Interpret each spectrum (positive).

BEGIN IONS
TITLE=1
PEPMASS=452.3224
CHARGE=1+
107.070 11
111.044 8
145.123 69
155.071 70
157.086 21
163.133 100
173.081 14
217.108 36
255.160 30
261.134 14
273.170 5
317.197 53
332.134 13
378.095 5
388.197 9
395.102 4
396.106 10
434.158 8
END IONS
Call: Likely Bis[2-(2-butoxyethoxy)ethyl] hexandioate, CCCCOCCOCCOC(=O)CCCCC(=O)OCCOCCOCCCC (C22H42O8, [M+NH4]+). Confidence 0.72. Retention 294 s.
Peak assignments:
217.108 C10H17O5+
173.081 C8H13O4+
163.133 C8H19O3+
157.086 C8H13O3+
155.071 C8H11O3+
145.123 C8H17O2+
111.044 C6H7O2+
107.070 C4H11O3+
Ranked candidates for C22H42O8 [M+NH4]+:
Bis[2-(2-butoxyethoxy)ethyl] hexandioate, CCCCOCCOCCOC(=O)CCCCC(=O)OCCOCCOCCCC 0.72
bis[2-[2-(2-methylpropoxy)ethoxy]ethyl] hexanedioate, CC(C)COCCOCCOC(=O)CCCCC(=O)OCCOCCOCC(C)C 0.07
bis[2-(2-butoxyethoxy)ethyl] 3-methylpentanedioate, CCCCOCCOCCOC(=O)CC(C)CC(=O)OCCOCCOCCCC 0.03
something else 0.18

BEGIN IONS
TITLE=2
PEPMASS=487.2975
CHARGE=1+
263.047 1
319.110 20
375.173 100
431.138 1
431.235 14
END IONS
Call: Tentatively CC(C)(C)c1cc2c(c(C(C)(C)C)c1)OP(=O)(O)Oc1c(cc(C(C)(C)C)cc1C(C)(C)C)C2 (C29H43O4P, [M+H]+). Class: Organic phosphoric acids and derivatives. Confidence 0.54. Retention 295 s.
Peak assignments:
431.235 C25H36O4P+ (loss of C4H8)
375.173 C21H28O4P+
319.110 C17H20O4P+
Ranked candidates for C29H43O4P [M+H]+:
CC(C)(C)c1cc2c(c(C(C)(C)C)c1)OP(=O)(O)Oc1c(cc(C(C)(C)C)cc1C(C)(C)C)C2 0.54
CC(C)(C)c1ccc2c(C(C)(C)C)c1Cc1c(C(C)(C)C)ccc(c1C(C)(C)C)OP(=O)(O)O2 0.04
COP1(=O)Oc2c(cc(C(C)(C)C)cc2C(C)(C)C)-c2cc(C(C)(C)C)cc(C(C)(C)C)c2O1 0.04
CC(C)(C)c1cc2c(c(C(C)(C)C)c1)Cc1c(cc(C(C)(C)C)cc1C(C)(C)C)OP(=O)(O)O2 0.04
something else 0.34

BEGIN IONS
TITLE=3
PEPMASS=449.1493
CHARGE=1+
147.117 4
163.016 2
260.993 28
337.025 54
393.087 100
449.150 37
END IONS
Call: Precursor loses C4H8 to 393.087. Candidate ion formulas, none certain: C19H31O8P2+ (100% of fragment height); C24H27NaO5P+ (100% of fragment height). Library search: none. Retention 300 s.

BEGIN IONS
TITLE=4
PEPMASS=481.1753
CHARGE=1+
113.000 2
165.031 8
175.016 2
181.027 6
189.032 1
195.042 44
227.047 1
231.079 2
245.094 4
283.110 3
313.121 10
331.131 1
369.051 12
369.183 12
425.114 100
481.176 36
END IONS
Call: Precursor loses C4H8 to 425.114. Candidate ion formulas, none certain: C20H35O9P2+ (100% of fragment height); C25H31NaO6P+ (100% of fragment height). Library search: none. Retention 307 s.

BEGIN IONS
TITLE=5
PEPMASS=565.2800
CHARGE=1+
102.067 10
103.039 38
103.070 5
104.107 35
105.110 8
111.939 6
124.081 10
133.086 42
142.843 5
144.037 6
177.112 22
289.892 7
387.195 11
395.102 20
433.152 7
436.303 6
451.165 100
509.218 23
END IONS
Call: Precursor loses C4H8 to 509.218. Fragments with one fitting formula: 133.086 C6H13O3+, 104.107 C5H14NO+, 103.039 C4H7O3+. Possible markers: 133.086 (polyethylene glycol unit), 104.107 (choline). No formula scored well. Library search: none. Retention 307 s.

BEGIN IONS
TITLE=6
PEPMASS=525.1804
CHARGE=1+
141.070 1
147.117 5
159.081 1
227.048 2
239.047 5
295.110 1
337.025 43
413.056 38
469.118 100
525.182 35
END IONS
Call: Ion formula probably C25H35O8P2+. Confidence 0.67. Retention 309 s.
Peak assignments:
525.182 C25H35O8P2+ (precursor)
469.118 C21H27O8P2+ (loss of C4H8)
413.056 C17H19O8P2+
337.025 C11H15O8P2+
239.047 C11H12O4P+
147.117 C11H15+
Ranked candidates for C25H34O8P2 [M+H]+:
CC(C)(C)c1ccc(OP2(=O)OCC3(COP(=O)(Oc4ccccc4)OC3)CO2)c(C(C)(C)C)c1 (in silico) 0.13
something else 0.87

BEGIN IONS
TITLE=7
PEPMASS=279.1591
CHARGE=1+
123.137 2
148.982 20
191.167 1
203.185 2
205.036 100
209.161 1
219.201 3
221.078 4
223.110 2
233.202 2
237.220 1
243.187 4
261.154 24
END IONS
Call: Composition C16H23O4+; not identified further. This scan alone may not settle the call. Some main peaks are unassigned, so the spectrum may be mixed. Retention 311 s.

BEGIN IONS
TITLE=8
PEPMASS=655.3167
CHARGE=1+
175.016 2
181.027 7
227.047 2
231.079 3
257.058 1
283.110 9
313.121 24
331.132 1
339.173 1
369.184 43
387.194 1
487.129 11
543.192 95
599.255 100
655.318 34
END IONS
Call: Precursor loses C4H8 to 599.255. Candidate ion formulas, none certain: C33H53O9P2+ (100% of fragment height). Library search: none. Retention 319 s.

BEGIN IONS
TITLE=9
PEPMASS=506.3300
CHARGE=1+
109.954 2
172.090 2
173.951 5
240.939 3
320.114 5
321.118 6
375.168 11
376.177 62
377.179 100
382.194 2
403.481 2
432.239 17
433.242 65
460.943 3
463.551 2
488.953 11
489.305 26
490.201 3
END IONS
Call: Ion formula probably C29H47NO4P+. What was isolated is the M+2 isotope of that ion. Retention 330 s.

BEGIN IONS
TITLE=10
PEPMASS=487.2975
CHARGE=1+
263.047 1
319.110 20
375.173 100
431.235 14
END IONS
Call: Tentatively CC(C)(C)c1cc2c(c(C(C)(C)C)c1)OP(=O)(O)Oc1c(cc(C(C)(C)C)cc1C(C)(C)C)C2 (C29H43O4P, [M+H]+). Class: Organic phosphoric acids and derivatives. Confidence 0.54. Retention 340 s.
Peak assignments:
431.235 C25H36O4P+ (loss of C4H8)
375.173 C21H28O4P+
319.110 C17H20O4P+
Ranked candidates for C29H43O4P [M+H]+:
CC(C)(C)c1cc2c(c(C(C)(C)C)c1)OP(=O)(O)Oc1c(cc(C(C)(C)C)cc1C(C)(C)C)C2 0.54
CC(C)(C)c1ccc2c(C(C)(C)C)c1Cc1c(C(C)(C)C)ccc(c1C(C)(C)C)OP(=O)(O)O2 0.04
COP1(=O)Oc2c(cc(C(C)(C)C)cc2C(C)(C)C)-c2cc(C(C)(C)C)cc(C(C)(C)C)c2O1 0.04
CC(C)(C)c1cc2c(c(C(C)(C)C)c1)Cc1c(cc(C(C)(C)C)cc1C(C)(C)C)OP(=O)(O)O2 0.04
something else 0.34

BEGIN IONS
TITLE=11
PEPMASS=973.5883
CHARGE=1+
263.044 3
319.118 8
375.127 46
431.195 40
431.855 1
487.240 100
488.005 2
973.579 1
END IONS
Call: Ion formula probably C58H87O8P2+. This scan alone may not settle the call. Confidence 0.82. Retention 348 s.
Peak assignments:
973.579 C58H87O8P2+ (precursor)
487.240 C31H36O3P+
431.195 C17H37O8P2+
375.127 C20H25O3P2+
Ranked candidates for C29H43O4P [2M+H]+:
CC(C)(C)c1cc2c(c(C(C)(C)C)c1)OP(=O)(O)Oc1c(cc(C(C)(C)C)cc1C(C)(C)C)C2 0.30
something else 0.70

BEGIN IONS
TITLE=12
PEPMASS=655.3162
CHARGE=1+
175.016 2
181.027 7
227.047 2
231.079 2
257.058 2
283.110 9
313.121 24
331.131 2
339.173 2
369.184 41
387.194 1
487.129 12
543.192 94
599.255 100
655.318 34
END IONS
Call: Candidate ion formulas, none certain: C33H53O9P2+ (100% of fragment height). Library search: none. Retention 362 s.

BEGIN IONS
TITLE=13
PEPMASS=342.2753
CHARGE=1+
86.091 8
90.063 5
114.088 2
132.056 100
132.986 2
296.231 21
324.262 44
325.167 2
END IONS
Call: Ion C18H36N3O3+, likely [M+H]+ of C18H35N3O3; structure open. This scan alone may not settle the call. Confidence 0.91. Retention 366 s.
Peak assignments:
132.056 C7H6N3+
Ranked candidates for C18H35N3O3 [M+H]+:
2-[methyl-(N-tetradecanoylcarbamimidoyl)amino]acetic acid, CCCCCCCCCCCCCC(=O)N=C(N)N(C)CC(=O)O 0.20
something else 0.80

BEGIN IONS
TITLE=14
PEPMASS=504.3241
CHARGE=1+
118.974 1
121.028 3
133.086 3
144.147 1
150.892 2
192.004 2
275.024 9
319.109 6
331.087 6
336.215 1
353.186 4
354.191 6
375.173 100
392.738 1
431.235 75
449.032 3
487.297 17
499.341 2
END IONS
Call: Ion formula probably C29H47NO4P+. Confidence 0.59. Retention 373 s.
Peak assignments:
487.297 C29H44O4P+ (loss of NH3)
431.235 C25H36O4P+ (loss of C4H11N)
375.173 C21H28O4P+
319.109 C17H20O4P+
Ranked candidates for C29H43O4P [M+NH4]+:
CC(C)(C)c1cc2c(c(C(C)(C)C)c1)OP(=O)(O)Oc1c(cc(C(C)(C)C)cc1C(C)(C)C)C2 0.47
something else 0.53

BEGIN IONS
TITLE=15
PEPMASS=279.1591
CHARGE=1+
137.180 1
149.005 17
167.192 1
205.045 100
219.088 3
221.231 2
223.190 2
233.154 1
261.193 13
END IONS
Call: Composition C16H23O4+; not identified further. This scan alone may not settle the call. Some main peaks are unassigned, so the spectrum may be mixed. Retention 376 s.

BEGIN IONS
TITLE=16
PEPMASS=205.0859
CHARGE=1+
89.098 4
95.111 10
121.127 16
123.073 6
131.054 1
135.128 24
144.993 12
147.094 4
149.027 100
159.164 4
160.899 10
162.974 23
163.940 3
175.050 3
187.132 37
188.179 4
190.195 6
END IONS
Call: Ion formula probably C12H13O3+. This scan alone may not settle the call. Some main peaks are unassigned, so the spectrum may be mixed. Retention 377 s.

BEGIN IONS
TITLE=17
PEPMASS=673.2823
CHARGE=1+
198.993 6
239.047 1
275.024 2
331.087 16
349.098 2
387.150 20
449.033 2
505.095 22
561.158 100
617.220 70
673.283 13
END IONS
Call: Precursor loses C4H8 to 617.220. Candidate ion formulas, none certain: C33H46NaO13+ (94% of fragment height). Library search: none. Retention 378 s.

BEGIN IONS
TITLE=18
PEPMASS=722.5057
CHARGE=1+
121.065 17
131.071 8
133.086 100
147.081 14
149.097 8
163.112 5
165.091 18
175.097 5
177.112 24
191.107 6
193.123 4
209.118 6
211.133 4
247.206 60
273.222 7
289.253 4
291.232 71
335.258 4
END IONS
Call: [M+NH4]+ of C37H68O12; a weak lead is CCCCCCCCCc1ccc(OCCOCCOCCOCCOCCOCCOCCOCCOCCOCCOCCO)cc1 or something close to it. Class: Phenol ethers. Confidence 0.53. Retention 381 s.
Peak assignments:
335.258 C21H35O3+
291.232 C19H31O2+
273.222 C19H29O+
247.206 C17H27O+
209.118 C12H17O3+
191.107 C12H15O2+
177.112 C8H17O4+
175.097 C8H15O4+
165.091 C10H13O2+
163.112 C11H15O+
149.097 C10H13O+
147.081 C10H11O+
133.086 C6H13O3+
131.071 C6H11O3+
121.065 C8H9O+
Ranked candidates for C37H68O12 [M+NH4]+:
CCCCCCCCCc1ccc(OCCOCCOCCOCCOCCOCCOCCOCCOCCOCCOCCO)cc1 0.39
CCCCCCC(C)(C)c1ccc(OCCOCCOCCOCCOCCOCCOCCOCCOCCOCCOCCO)cc1 0.05
CCC(C)CCC(CC)c1ccc(OCCOCCOCCOCCOCCOCCOCCOCCOCCOCCOCCO)cc1 0.05
CCCCCC(C)(CC)c1ccc(OCCOCCOCCOCCOCCOCCOCCOCCOCCOCCOCCO)cc1 0.04
something else 0.47

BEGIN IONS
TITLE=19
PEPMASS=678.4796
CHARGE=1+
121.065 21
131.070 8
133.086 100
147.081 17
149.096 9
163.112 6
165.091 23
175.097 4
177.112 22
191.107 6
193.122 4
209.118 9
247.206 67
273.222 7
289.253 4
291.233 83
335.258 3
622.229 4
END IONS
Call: [M+NH4]+ of C35H64O11; a weak lead is CCCCCCCCCc1ccc(OCCOCCOCCOCCOCCOCCOCCOCCOCCOCCO)cc1 or something close to it. Class: Phenol ethers. Confidence 0.53. Retention 383 s.
Peak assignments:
291.233 C19H31O2+
289.253 C20H33O+
273.222 C19H29O+
247.206 C17H27O+
209.118 C12H17O3+
191.107 C12H15O2+
177.112 C8H17O4+
175.097 C8H15O4+
165.091 C10H13O2+
163.112 C11H15O+
149.096 C10H13O+
147.081 C10H11O+
133.086 C6H13O3+
131.070 C6H11O3+
121.065 C8H9O+
Ranked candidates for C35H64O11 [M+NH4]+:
CCCCCCCCCc1ccc(OCCOCCOCCOCCOCCOCCOCCOCCOCCOCCO)cc1 0.34
CC(C)CC(C)CC(C)c1ccc(OCCOCCOCCOCCOCCOCCOCCOCCOCCOCCO)cc1 0.06
CCC(C)CCC(CC)c1ccc(OCCOCCOCCOCCOCCOCCOCCOCCOCCOCCO)cc1 0.06
CCCCCCC(C)(C)c1ccc(OCCOCCOCCOCCOCCOCCOCCOCCOCCOCCO)cc1 0.04
CC(C)CCCCCCc1ccc(OCCOCCOCCOCCOCCOCCOCCOCCOCCOCCO)cc1 0.03
something else 0.47

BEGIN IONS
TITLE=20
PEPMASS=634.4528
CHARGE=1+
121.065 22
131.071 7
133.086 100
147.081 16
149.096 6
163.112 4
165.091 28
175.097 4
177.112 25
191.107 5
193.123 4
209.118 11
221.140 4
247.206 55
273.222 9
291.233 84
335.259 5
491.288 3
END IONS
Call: Tentatively Nonoxynol-9, CCCCCCCCCc1ccc(OCCOCCOCCOCCOCCOCCOCCOCCOCCO)cc1 (C33H60O10, [M+NH4]+). Class: Phenol ethers. Confidence 0.52. Retention 388 s.
Peak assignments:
335.259 C21H35O3+
291.233 C19H31O2+
273.222 C19H29O+
247.206 C17H27O+
209.118 C12H17O3+
191.107 C12H15O2+
177.112 C8H17O4+
165.091 C10H13O2+
163.112 C11H15O+
149.096 C10H13O+
147.081 C10H11O+
133.086 C6H13O3+
131.071 C6H11O3+
121.065 C8H9O+
Ranked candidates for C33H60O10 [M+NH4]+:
Nonoxynol-9, CCCCCCCCCc1ccc(OCCOCCOCCOCCOCCOCCOCCOCCOCCO)cc1 0.52
CCC(C)CCC(CC)c1ccc(OCCOCCOCCOCCOCCOCCOCCOCCOCCO)cc1 0.07
CCC(C)CC(C)(CC)c1ccc(OCCOCCOCCOCCOCCOCCOCCOCCOCCO)cc1 0.06
CCCCCCC(C)(C)c1ccc(OCCOCCOCCOCCOCCOCCOCCOCCOCCO)cc1 0.05
something else 0.30

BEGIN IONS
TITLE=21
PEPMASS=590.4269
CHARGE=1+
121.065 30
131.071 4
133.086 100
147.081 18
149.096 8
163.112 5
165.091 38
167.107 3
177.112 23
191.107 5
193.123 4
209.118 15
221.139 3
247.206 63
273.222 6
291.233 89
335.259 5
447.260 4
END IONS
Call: [M+NH4]+ of C31H56O9; a weak lead is CCCCCCCCCc1ccc(OCCOCCOCCOCCOCCOCCOCCOCCO)cc1 or something close to it. Confidence 0.52. Retention 391 s.
Peak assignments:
291.233 C19H31O2+
273.222 C19H29O+
247.206 C17H27O+
209.118 C12H17O3+
191.107 C12H15O2+
165.091 C10H13O2+
163.112 C11H15O+
149.096 C10H13O+
147.081 C10H11O+
131.071 C6H11O3+
121.065 C8H9O+
Ranked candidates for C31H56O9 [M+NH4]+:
CCCCCCCCCc1ccc(OCCOCCOCCOCCOCCOCCOCCOCCO)cc1 0.32
CCCCCCC(C)(C)c1ccc(OCCOCCOCCOCCOCCOCCOCCOCCO)cc1 0.06
CCC(C)CCC(CC)c1ccc(OCCOCCOCCOCCOCCOCCOCCOCCO)cc1 0.04
CCCCC(CCCC)c1ccc(OCCOCCOCCOCCOCCOCCOCCOCCO)cc1 0.04
CCCCCC(C)(CC)c1ccc(OCCOCCOCCOCCOCCOCCOCCOCCO)cc1 0.03
something else 0.51

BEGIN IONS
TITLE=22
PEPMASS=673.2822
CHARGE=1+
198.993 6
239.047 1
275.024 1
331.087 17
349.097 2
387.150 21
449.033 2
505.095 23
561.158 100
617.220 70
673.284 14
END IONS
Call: Precursor loses C4H8 to 617.220. Candidate ion formulas, none certain: C33H46NaO13+ (94% of fragment height). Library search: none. Retention 399 s.

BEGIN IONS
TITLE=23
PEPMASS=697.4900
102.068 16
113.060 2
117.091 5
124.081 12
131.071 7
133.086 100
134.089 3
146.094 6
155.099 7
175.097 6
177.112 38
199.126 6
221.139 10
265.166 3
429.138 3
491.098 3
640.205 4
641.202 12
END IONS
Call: Fragments with one fitting formula: 133.086 C6H13O3+, 131.071 C6H11O3+. Possible markers: 133.086 (polyethylene glycol unit). No formula scored well. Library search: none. Retention 413 s.

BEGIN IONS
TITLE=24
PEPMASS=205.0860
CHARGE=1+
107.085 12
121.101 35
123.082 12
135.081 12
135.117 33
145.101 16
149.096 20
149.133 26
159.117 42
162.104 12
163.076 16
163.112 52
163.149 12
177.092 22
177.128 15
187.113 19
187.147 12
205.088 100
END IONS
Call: Ion formula probably C12H13O3+. This scan alone may not settle the call. Retention 415 s.

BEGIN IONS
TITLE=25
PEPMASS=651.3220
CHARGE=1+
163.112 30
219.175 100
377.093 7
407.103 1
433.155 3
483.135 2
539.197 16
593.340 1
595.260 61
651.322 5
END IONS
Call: Precursor loses C4H8 to 595.260. Candidate ion formulas, none certain: C30H51O15+ (97% of fragment height). Under C30H51O15+: main product ions: 595.260 C26H43O15+, 539.197 C22H35O15+, 377.093 C11H21O14+, 219.175 C15H23O+, 163.112 C11H15O+. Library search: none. Retention 426 s.

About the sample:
Organism or sample type: Homo sapiens
Acquired on: LTQ Velos ETD
Material: cerebrospinal fluid
Clinical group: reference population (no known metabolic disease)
Method: lipidomics LC-MS/MS positive mode
Data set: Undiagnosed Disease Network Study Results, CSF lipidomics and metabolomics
